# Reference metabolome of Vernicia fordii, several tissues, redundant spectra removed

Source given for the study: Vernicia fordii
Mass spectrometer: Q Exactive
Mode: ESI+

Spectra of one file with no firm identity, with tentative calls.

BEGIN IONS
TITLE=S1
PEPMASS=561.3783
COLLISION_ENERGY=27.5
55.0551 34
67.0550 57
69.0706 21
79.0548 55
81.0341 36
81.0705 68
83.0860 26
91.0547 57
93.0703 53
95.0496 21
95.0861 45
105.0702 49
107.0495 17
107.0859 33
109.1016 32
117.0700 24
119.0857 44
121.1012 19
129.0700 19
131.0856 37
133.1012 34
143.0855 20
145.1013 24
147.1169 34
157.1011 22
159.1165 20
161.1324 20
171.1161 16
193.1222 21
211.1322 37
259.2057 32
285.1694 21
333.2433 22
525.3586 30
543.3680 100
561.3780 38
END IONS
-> Likely formula C33H52O7 ([M+H]+, ion C33H53O7+). Confidence 0.76.
Assigned peaks: 55.0551 C4H7+; 67.0550 C5H7+; 69.0706 C5H9+; 79.0548 C6H7+; 81.0341 C5H5O+; 81.0705 C6H9+; 83.0860 C6H11+; 91.0547 C7H7+; 93.0703 C7H9+; 95.0496 C6H7O+; 95.0861 C7H11+; 105.0702 C8H9+; 107.0495 C7H7O+; 107.0859 C8H11+; 109.1016 C8H13+; 117.0700 C9H9+; 119.0857 C9H11+; 121.1012 C9H13+; 129.0700 C10H9+; 131.0856 C10H11+; 133.1012 C10H13+; 143.0855 C11H11+; 145.1013 C11H13+; 147.1169 C11H15+; 157.1011 C12H13+; 159.1165 C12H15+; 161.1324 C12H17+; 171.1161 C13H15+; 193.1222 C12H17O2+; 211.1322 C12H19O3+; 259.2057 C18H27O+; 285.1694 C15H25O5+; 333.2433 C21H33O3+; 525.3586 C33H49O5+ loss of 2 H2O; 543.3680 C33H51O6+ loss of H2O; 561.3780 C33H53O7+ (precursor)

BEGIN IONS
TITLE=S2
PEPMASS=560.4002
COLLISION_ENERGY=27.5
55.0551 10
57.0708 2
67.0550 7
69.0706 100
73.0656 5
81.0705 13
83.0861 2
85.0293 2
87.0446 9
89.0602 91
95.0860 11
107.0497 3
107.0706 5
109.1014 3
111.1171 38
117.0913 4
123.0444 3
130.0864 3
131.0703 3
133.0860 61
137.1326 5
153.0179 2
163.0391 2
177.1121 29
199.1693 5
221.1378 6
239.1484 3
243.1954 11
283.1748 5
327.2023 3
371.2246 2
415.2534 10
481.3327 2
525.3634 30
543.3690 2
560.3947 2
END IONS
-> [M+NH4]+ of C26H54O11; a weak lead is CCCCCCC(O)COCCOCCOCCOCCOCCOCCOCCOCCOCCO or something close to it. Likely class: Organooxygen compounds. Confidence 0.50.
Assigned peaks: 55.0551 C4H7+; 67.0550 C5H7+; 69.0706 C5H9+; 73.0656 C4H9O+; 81.0705 C6H9+; 87.0446 C4H7O2+; 89.0602 C4H9O2+; 95.0860 C7H11+; 107.0706 C4H11O3+; 111.1171 C8H15+; 117.0913 C6H13O2+; 133.0860 C6H13O3+; 137.1326 C10H17+; 177.1121 C8H17O4+; 199.1693 C12H23O2+; 221.1378 C10H21O5+; 243.1954 C14H27O3+; 283.1748 C12H27O7+; 415.2534 C18H39O10+ loss of C8H19NO; 525.3634 C26H53O10+ loss of H2O + NH3; 560.3947 C26H58NO11+ (precursor)
Structure candidates for C26H54O11 [M+NH4]+, most likely first: CCCCCCC(O)COCCOCCOCCOCCOCCOCCOCCOCCOCCO 0.42; other 0.58

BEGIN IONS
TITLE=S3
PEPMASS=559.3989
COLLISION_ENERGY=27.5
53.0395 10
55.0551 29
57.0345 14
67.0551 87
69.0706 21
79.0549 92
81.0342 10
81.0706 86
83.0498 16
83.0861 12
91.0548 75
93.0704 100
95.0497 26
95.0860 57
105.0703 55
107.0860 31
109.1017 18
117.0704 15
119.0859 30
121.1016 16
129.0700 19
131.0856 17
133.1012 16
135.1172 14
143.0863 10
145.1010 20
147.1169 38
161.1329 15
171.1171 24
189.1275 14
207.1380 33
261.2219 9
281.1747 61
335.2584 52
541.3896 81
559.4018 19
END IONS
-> Ion formula probably C34H55O6+. Confidence 0.81.
Assigned peaks: 53.0395 C4H5+; 55.0551 C4H7+; 57.0345 C3H5O+; 67.0551 C5H7+; 69.0706 C5H9+; 79.0549 C6H7+; 81.0342 C5H5O+; 81.0706 C6H9+; 83.0498 C5H7O+; 83.0861 C6H11+; 91.0548 C7H7+; 93.0704 C7H9+; 95.0497 C6H7O+; 95.0860 C7H11+; 105.0703 C8H9+; 107.0860 C8H11+; 109.1017 C8H13+; 117.0704 C9H9+; 119.0859 C9H11+; 121.1016 C9H13+; 129.0700 C10H9+; 131.0856 C10H11+; 133.1012 C10H13+; 135.1172 C10H15+; 143.0863 C11H11+; 145.1010 C11H13+; 147.1169 C11H15+; 161.1329 C12H17+; 171.1171 C13H15+; 189.1275 C13H17O+; 207.1380 C13H19O2+; 261.2219 C18H29O+; 281.1747 C16H25O4+; 335.2584 C21H35O3+; 541.3896 C34H53O5+ loss of H2O; 559.4018 C34H55O6+ (precursor)

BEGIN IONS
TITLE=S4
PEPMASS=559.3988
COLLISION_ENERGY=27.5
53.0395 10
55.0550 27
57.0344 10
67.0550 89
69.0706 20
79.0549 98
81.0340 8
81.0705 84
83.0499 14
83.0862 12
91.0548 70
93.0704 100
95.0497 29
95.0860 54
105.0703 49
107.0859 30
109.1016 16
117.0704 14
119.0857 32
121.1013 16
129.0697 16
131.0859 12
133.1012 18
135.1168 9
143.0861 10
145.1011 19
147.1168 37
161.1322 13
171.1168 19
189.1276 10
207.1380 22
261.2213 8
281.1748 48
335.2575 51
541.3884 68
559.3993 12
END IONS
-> Ion formula probably C34H55O6+. Confidence 0.81.
Assigned peaks: 53.0395 C4H5+; 55.0550 C4H7+; 57.0344 C3H5O+; 67.0550 C5H7+; 69.0706 C5H9+; 79.0549 C6H7+; 81.0340 C5H5O+; 81.0705 C6H9+; 83.0499 C5H7O+; 83.0862 C6H11+; 91.0548 C7H7+; 93.0704 C7H9+; 95.0497 C6H7O+; 95.0860 C7H11+; 105.0703 C8H9+; 107.0859 C8H11+; 109.1016 C8H13+; 117.0704 C9H9+; 119.0857 C9H11+; 121.1013 C9H13+; 129.0697 C10H9+; 131.0859 C10H11+; 133.1012 C10H13+; 135.1168 C10H15+; 143.0861 C11H11+; 145.1011 C11H13+; 147.1168 C11H15+; 161.1322 C12H17+; 171.1168 C13H15+; 189.1276 C13H17O+; 207.1380 C13H19O2+; 261.2213 C18H29O+; 281.1748 C16H25O4+; 335.2575 C21H35O3+; 541.3884 C34H53O5+ loss of H2O; 559.3993 C34H55O6+ (precursor)

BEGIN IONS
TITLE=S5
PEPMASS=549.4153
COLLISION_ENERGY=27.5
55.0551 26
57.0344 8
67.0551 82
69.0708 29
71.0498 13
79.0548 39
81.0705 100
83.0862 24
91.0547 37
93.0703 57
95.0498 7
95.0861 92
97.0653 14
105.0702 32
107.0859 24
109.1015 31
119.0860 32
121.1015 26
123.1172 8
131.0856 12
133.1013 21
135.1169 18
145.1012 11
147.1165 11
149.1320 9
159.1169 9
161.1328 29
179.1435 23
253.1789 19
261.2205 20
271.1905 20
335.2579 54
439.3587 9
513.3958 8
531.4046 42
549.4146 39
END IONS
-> Ion formula probably C33H57O6+.
Assigned peaks: 55.0551 C4H7+; 57.0344 C3H5O+; 67.0551 C5H7+; 69.0708 C5H9+; 71.0498 C4H7O+; 79.0548 C6H7+; 81.0705 C6H9+; 83.0862 C6H11+; 91.0547 C7H7+; 93.0703 C7H9+; 95.0498 C6H7O+; 95.0861 C7H11+; 97.0653 C6H9O+; 105.0702 C8H9+; 107.0859 C8H11+; 109.1015 C8H13+; 119.0860 C9H11+; 121.1015 C9H13+; 123.1172 C9H15+; 131.0856 C10H11+; 133.1013 C10H13+; 135.1169 C10H15+; 145.1012 C11H13+; 147.1165 C11H15+; 149.1320 C11H17+; 159.1169 C12H15+; 161.1328 C12H17+; 179.1435 C12H19O+; 271.1905 C15H27O4+; 335.2579 C21H35O3+; 439.3587 C30H47O2+ loss of C3H10O4; 513.3958 C33H53O4+ loss of 2 H2O; 531.4046 C33H55O5+ loss of H2O; 549.4146 C33H57O6+ (precursor)

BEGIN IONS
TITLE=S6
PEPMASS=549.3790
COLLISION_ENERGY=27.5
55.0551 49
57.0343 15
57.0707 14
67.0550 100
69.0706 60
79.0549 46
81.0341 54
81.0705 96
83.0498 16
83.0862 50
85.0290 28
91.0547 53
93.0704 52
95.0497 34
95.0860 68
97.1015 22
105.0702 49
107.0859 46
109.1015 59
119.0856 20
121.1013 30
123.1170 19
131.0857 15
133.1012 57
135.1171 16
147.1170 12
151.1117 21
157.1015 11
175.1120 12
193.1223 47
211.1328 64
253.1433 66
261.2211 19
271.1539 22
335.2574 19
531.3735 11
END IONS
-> Ion formula probably C32H53O7+.
Assigned peaks: 55.0551 C4H7+; 57.0343 C3H5O+; 57.0707 C4H9+; 67.0550 C5H7+; 69.0706 C5H9+; 79.0549 C6H7+; 81.0341 C5H5O+; 81.0705 C6H9+; 83.0498 C5H7O+; 83.0862 C6H11+; 85.0290 C4H5O2+; 91.0547 C7H7+; 93.0704 C7H9+; 95.0497 C6H7O+; 95.0860 C7H11+; 97.1015 C7H13+; 105.0702 C8H9+; 107.0859 C8H11+; 109.1015 C8H13+; 119.0856 C9H11+; 121.1013 C9H13+; 123.1170 C9H15+; 131.0857 C10H11+; 133.1012 C10H13+; 135.1171 C10H15+; 147.1170 C11H15+; 151.1117 C10H15O+; 157.1015 C12H13+; 175.1120 C12H15O+; 193.1223 C12H17O2+; 211.1328 C12H19O3+; 253.1433 C14H21O4+; 261.2211 C18H29O+; 271.1539 C14H23O5+; 335.2574 C21H35O3+

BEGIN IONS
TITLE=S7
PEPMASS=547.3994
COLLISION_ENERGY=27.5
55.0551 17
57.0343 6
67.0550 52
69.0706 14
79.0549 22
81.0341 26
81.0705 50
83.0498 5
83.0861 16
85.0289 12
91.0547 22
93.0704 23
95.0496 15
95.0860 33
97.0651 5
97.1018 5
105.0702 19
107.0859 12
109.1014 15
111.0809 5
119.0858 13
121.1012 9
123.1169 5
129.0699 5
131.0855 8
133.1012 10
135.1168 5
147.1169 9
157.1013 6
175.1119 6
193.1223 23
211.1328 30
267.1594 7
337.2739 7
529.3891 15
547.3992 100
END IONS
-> Ion formula probably C33H55O6+. Confidence 0.85.
Assigned peaks: 55.0551 C4H7+; 57.0343 C3H5O+; 67.0550 C5H7+; 69.0706 C5H9+; 79.0549 C6H7+; 81.0341 C5H5O+; 81.0705 C6H9+; 83.0498 C5H7O+; 83.0861 C6H11+; 85.0289 C4H5O2+; 91.0547 C7H7+; 93.0704 C7H9+; 95.0496 C6H7O+; 95.0860 C7H11+; 97.0651 C6H9O+; 97.1018 C7H13+; 105.0702 C8H9+; 107.0859 C8H11+; 109.1014 C8H13+; 111.0809 C7H11O+; 119.0858 C9H11+; 121.1012 C9H13+; 123.1169 C9H15+; 129.0699 C10H9+; 131.0855 C10H11+; 133.1012 C10H13+; 135.1168 C10H15+; 147.1169 C11H15+; 157.1013 C12H13+; 175.1119 C12H15O+; 193.1223 C12H17O2+; 211.1328 C12H19O3+; 267.1594 C15H23O4+; 337.2739 C21H37O3+; 529.3891 C33H53O5+ loss of H2O; 547.3992 C33H55O6+ (precursor)

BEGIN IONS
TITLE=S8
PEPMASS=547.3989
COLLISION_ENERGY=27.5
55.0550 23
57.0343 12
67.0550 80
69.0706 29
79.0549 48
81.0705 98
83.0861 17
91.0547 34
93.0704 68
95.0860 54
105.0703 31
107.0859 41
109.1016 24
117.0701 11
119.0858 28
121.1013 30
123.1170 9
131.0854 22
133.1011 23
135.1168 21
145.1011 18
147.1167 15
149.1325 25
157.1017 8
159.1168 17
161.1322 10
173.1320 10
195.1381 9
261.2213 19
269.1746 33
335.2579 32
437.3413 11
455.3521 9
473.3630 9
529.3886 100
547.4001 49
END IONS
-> Ion formula probably C33H55O6+. Confidence 0.85.
Assigned peaks: 55.0550 C4H7+; 57.0343 C3H5O+; 67.0550 C5H7+; 69.0706 C5H9+; 79.0549 C6H7+; 81.0705 C6H9+; 83.0861 C6H11+; 91.0547 C7H7+; 93.0704 C7H9+; 95.0860 C7H11+; 105.0703 C8H9+; 107.0859 C8H11+; 109.1016 C8H13+; 117.0701 C9H9+; 119.0858 C9H11+; 121.1013 C9H13+; 123.1170 C9H15+; 131.0854 C10H11+; 133.1011 C10H13+; 135.1168 C10H15+; 145.1011 C11H13+; 147.1167 C11H15+; 149.1325 C11H17+; 157.1017 C12H13+; 159.1168 C12H15+; 161.1322 C12H17+; 173.1320 C13H17+; 195.1381 C12H19O2+; 261.2213 C18H29O+; 269.1746 C15H25O4+; 335.2579 C21H35O3+; 437.3413 C30H45O2+ loss of C3H10O4; 455.3521 C30H47O3+ loss of C3H8O3; 473.3630 C30H49O4+ loss of C3H6O2; 529.3886 C33H53O5+ loss of H2O; 547.4001 C33H55O6+ (precursor)

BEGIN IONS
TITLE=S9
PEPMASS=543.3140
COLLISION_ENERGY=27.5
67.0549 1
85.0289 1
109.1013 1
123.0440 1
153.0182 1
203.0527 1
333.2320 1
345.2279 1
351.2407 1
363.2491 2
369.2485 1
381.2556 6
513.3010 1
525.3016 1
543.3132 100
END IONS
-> Ion formula probably C26H48NaO10+.

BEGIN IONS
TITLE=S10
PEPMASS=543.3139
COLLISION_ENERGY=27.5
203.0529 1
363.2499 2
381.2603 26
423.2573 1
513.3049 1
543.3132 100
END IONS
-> Likely formula C26H48O10 ([M+Na]+, ion C26H48NaO10+). Confidence 0.79.
Assigned peaks: 203.0529 C6H12NaO6+; 363.2499 C20H36NaO4+ loss of C6H12O6; 381.2603 C20H38NaO5+ loss of C6H10O5; 543.3132 C26H48NaO10+ (precursor)

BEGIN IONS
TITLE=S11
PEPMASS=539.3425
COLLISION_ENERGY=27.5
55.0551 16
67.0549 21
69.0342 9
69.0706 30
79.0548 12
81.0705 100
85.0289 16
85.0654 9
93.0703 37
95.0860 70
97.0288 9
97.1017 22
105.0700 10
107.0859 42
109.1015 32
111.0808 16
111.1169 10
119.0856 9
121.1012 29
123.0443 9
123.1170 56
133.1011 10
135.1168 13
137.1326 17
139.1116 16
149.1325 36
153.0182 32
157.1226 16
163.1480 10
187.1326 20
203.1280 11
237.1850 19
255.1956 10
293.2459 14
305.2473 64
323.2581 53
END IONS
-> By mass alone: 163.1480 C12H19+, 157.1226 C9H17O2+, 149.1325 C11H17+, 139.1116 C9H15O+, 137.1326 C10H17+, 135.1168 C10H15+, 133.1011 C10H13+, 123.1170 C9H15+, 123.0443 C7H7O2+, 121.1012 C9H13+, 119.0856 C9H11+, 111.1169 C8H15+, 111.0808 C7H11O+, 109.1015 C8H13+, 107.0859 C8H11+, 105.0700 C8H9+, 97.1017 C7H13+, 97.0288 C5H5O2+, 95.0860 C7H11+, 93.0703 C7H9+, 85.0654 C5H9O+, 85.0289 C4H5O2+, 81.0705 C6H9+, 79.0548 C6H7+.

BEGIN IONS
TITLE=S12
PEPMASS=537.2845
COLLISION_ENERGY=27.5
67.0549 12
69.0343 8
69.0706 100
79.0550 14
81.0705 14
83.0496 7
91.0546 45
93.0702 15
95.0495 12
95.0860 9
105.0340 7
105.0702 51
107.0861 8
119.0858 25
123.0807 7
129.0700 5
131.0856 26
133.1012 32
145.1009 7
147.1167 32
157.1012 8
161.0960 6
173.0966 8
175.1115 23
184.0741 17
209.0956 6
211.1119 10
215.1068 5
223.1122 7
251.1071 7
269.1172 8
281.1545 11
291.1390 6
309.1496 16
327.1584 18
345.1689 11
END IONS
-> Likely formula C32H40O7 ([M+H]+, ion C32H41O7+). Likely class: Prenol lipids. Confidence 0.76.
Assigned peaks: 67.0549 C5H7+; 69.0343 C4H5O+; 69.0706 C5H9+; 79.0550 C6H7+; 81.0705 C6H9+; 83.0496 C5H7O+; 91.0546 C7H7+; 93.0702 C7H9+; 95.0495 C6H7O+; 95.0860 C7H11+; 105.0340 C7H5O+; 105.0702 C8H9+; 107.0861 C8H11+; 119.0858 C9H11+; 123.0807 C8H11O+; 129.0700 C10H9+; 131.0856 C10H11+; 133.1012 C10H13+; 145.1009 C11H13+; 147.1167 C11H15+; 157.1012 C12H13+; 161.0960 C11H13O+; 173.0966 C12H13O+; 175.1115 C12H15O+; 184.0741 C9H12O4+•; 209.0956 C15H13O+; 211.1119 C15H15O+; 215.1068 C14H15O2+; 223.1122 C16H15O+; 251.1071 C17H15O2+; 269.1172 C17H17O3+; 281.1545 C19H21O2+; 291.1390 C20H19O2+; 309.1496 C20H21O3+; 327.1584 C20H23O4+; 345.1689 C20H25O5+ loss of C12H16O2

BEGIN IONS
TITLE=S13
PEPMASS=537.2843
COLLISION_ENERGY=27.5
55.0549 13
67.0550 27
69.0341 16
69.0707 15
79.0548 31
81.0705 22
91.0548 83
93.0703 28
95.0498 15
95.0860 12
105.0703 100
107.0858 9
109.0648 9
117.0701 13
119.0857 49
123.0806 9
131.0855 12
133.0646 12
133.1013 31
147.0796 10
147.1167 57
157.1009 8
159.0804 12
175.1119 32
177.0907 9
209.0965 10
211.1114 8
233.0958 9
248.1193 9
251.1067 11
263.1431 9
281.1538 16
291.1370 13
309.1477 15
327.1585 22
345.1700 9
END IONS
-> Likely formula C32H40O7 ([M+H]+, ion C32H41O7+). Likely class: Prenol lipids. Confidence 0.76.
Assigned peaks: 55.0549 C4H7+; 67.0550 C5H7+; 69.0341 C4H5O+; 69.0707 C5H9+; 79.0548 C6H7+; 81.0705 C6H9+; 91.0548 C7H7+; 93.0703 C7H9+; 95.0498 C6H7O+; 95.0860 C7H11+; 105.0703 C8H9+; 107.0858 C8H11+; 109.0648 C7H9O+; 117.0701 C9H9+; 119.0857 C9H11+; 123.0806 C8H11O+; 131.0855 C10H11+; 133.0646 C9H9O+; 133.1013 C10H13+; 147.1167 C11H15+; 157.1009 C12H13+; 159.0804 C11H11O+; 175.1119 C12H15O+; 177.0907 C11H13O2+; 209.0965 C15H13O+; 211.1114 C15H15O+; 233.0958 C17H13O+; 251.1067 C17H15O2+; 263.1431 C19H19O+; 281.1538 C19H21O2+; 309.1477 C20H21O3+; 327.1585 C20H23O4+; 345.1700 C20H25O5+ loss of C12H16O2

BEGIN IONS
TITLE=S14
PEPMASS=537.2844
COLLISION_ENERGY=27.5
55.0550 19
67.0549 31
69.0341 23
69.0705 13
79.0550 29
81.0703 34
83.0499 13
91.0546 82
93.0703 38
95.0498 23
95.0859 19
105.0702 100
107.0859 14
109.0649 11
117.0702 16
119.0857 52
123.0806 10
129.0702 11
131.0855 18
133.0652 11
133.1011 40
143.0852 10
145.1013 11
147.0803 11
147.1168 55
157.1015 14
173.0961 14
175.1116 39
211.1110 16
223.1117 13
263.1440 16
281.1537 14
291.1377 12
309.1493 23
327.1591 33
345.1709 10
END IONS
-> Likely formula C32H40O7 ([M+H]+, ion C32H41O7+). Likely class: Prenol lipids. Confidence 0.76.
Assigned peaks: 55.0550 C4H7+; 67.0549 C5H7+; 69.0341 C4H5O+; 69.0705 C5H9+; 79.0550 C6H7+; 81.0703 C6H9+; 83.0499 C5H7O+; 91.0546 C7H7+; 93.0703 C7H9+; 95.0498 C6H7O+; 95.0859 C7H11+; 105.0702 C8H9+; 107.0859 C8H11+; 109.0649 C7H9O+; 117.0702 C9H9+; 119.0857 C9H11+; 123.0806 C8H11O+; 129.0702 C10H9+; 131.0855 C10H11+; 133.0652 C9H9O+; 133.1011 C10H13+; 143.0852 C11H11+; 145.1013 C11H13+; 147.0803 C10H11O+; 147.1168 C11H15+; 157.1015 C12H13+; 173.0961 C12H13O+; 175.1116 C12H15O+; 211.1110 C15H15O+; 223.1117 C16H15O+; 263.1440 C19H19O+; 281.1537 C19H21O2+; 291.1377 C20H19O2+; 309.1493 C20H21O3+; 327.1591 C20H23O4+; 345.1709 C20H25O5+ loss of C12H16O2

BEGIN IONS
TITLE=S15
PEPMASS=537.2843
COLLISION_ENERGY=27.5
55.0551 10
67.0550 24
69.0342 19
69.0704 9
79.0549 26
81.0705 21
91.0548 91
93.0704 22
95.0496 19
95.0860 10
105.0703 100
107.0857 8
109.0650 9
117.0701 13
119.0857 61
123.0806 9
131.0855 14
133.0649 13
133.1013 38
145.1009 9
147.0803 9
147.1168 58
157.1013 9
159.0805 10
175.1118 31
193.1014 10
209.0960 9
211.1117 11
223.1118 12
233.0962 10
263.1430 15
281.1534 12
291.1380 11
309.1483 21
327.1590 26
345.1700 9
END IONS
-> Likely formula C32H40O7 ([M+H]+, ion C32H41O7+). Likely class: Prenol lipids. Confidence 0.76.
Assigned peaks: 55.0551 C4H7+; 67.0550 C5H7+; 69.0342 C4H5O+; 69.0704 C5H9+; 79.0549 C6H7+; 81.0705 C6H9+; 91.0548 C7H7+; 93.0704 C7H9+; 95.0496 C6H7O+; 95.0860 C7H11+; 105.0703 C8H9+; 107.0857 C8H11+; 109.0650 C7H9O+; 117.0701 C9H9+; 119.0857 C9H11+; 123.0806 C8H11O+; 131.0855 C10H11+; 133.0649 C9H9O+; 133.1013 C10H13+; 145.1009 C11H13+; 147.0803 C10H11O+; 147.1168 C11H15+; 157.1013 C12H13+; 159.0805 C11H11O+; 175.1118 C12H15O+; 193.1014 C15H13+; 209.0960 C15H13O+; 211.1117 C15H15O+; 223.1118 C16H15O+; 233.0962 C17H13O+; 263.1430 C19H19O+; 281.1534 C19H21O2+; 291.1380 C20H19O2+; 309.1483 C20H21O3+; 327.1590 C20H23O4+; 345.1700 C20H25O5+ loss of C12H16O2

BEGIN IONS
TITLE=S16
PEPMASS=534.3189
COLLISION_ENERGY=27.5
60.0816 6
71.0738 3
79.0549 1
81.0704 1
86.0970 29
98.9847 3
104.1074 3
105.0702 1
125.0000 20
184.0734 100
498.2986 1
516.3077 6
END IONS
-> Likely the lipid PC 18:2 (C26H48NO8P, [M+H]+). Confidence 0.72.
Assigned peaks: 60.0816 C3H10N+; 86.0970 C5H12N+; 125.0000 C2H6O4P+; 184.0734 C5H15NO4P+; 516.3077 C26H47NO7P+ loss of H2O
